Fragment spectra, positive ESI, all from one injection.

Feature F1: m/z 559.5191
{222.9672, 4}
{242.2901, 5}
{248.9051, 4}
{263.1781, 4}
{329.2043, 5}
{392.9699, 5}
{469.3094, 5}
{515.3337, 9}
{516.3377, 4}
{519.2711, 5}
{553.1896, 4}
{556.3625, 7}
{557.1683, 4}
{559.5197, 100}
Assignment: Tentative composition C34H68N2NaO2+. This ion alone may not settle the call. RT = 10.4 min

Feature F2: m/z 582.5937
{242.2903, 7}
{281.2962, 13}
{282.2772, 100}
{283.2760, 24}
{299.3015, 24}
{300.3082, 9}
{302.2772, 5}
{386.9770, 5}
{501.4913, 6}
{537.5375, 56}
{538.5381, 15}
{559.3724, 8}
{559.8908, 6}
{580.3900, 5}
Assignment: Tentative composition C36H76N3O2+. This scan alone may not settle the call. Estimated probability 0.69. RT = 10.5 min.
Chance of each structure for C36H72N2O2 [M+NH4]+: N-[2-(hexadecanoylamino)ethyl]octadecanamide, CCCCCCCCCCCCCCCCCC(=O)NCCNC(=O)CCCCCCCCCCCCCCC, p=30% | something else, p=70%
Peaks: m/z 281.2962 C18H37N2+ | m/z 282.2772 C18H36NO+ | m/z 537.5375 C34H69N2O2+ (C2H7N lost)

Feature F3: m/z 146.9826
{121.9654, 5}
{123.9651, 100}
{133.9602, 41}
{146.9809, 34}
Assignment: Reads as inorganic or metal-containing ion. Estimated probability 0.80. RT = 10.4 min

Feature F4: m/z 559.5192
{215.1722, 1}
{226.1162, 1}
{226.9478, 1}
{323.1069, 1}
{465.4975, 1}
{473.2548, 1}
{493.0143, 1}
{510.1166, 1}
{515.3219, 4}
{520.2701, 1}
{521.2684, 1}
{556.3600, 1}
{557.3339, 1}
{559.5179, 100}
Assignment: Tentative composition C34H68N2NaO2+. This ion alone may not settle the call. RT = 10.5 min

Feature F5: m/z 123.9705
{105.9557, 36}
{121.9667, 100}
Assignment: Reads as inorganic or metal-containing ion. This scan alone may not settle the call. Estimated probability 0.53. RT = 10.4 min

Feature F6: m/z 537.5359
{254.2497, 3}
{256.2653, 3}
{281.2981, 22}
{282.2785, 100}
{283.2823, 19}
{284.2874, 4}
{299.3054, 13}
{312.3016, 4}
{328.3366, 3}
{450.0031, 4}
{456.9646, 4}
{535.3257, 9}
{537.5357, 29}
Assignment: [M+H]+ of C34H68N2O2; a weak lead is N-[2-(hexadecanoylamino)ethyl]hexadecanamide, CCCCCCCCCCCCCCCC(=O)NCCNC(=O)CCCCCCCCCCCCCCC or something close to it. Estimated probability 0.69. RT = 10.4 min.
Chance of each structure for C34H68N2O2 [M+H]+: N-[2-(hexadecanoylamino)ethyl]hexadecanamide, CCCCCCCCCCCCCCCC(=O)NCCNC(=O)CCCCCCCCCCCCCCC, p=69% | something else, p=31%
Peaks: m/z 282.2785 C18H36NO+ | m/z 299.3054 C18H39N2O+ | m/z 537.5357 C34H69N2O2+ precursor

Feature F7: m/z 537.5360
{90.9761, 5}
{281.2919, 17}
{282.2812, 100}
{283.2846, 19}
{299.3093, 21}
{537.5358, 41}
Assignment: The ion is C34H69N2O2+. This scan alone may not settle the call. RT = 10.5 min

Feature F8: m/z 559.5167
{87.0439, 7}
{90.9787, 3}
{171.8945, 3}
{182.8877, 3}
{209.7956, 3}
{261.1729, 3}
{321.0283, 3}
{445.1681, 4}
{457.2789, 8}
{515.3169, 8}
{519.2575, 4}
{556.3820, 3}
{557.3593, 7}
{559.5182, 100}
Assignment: Tentative composition C34H68N2NaO2+. This ion alone may not settle the call. RT = 10.4 min

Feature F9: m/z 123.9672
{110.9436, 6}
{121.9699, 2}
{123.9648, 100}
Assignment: Reads as inorganic or metal-containing ion. This scan alone may not settle the call. Estimated probability 0.62. RT = 10.4 min

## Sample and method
Sample origin: Homo sapiens
MS platform: maXis
Study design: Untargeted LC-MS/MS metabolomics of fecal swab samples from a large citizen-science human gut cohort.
Clinical group: unhealthy (not otherwise specified)
Material: feces
Extract: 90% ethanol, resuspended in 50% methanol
Title: AmericanGut3K dataset
MassIVE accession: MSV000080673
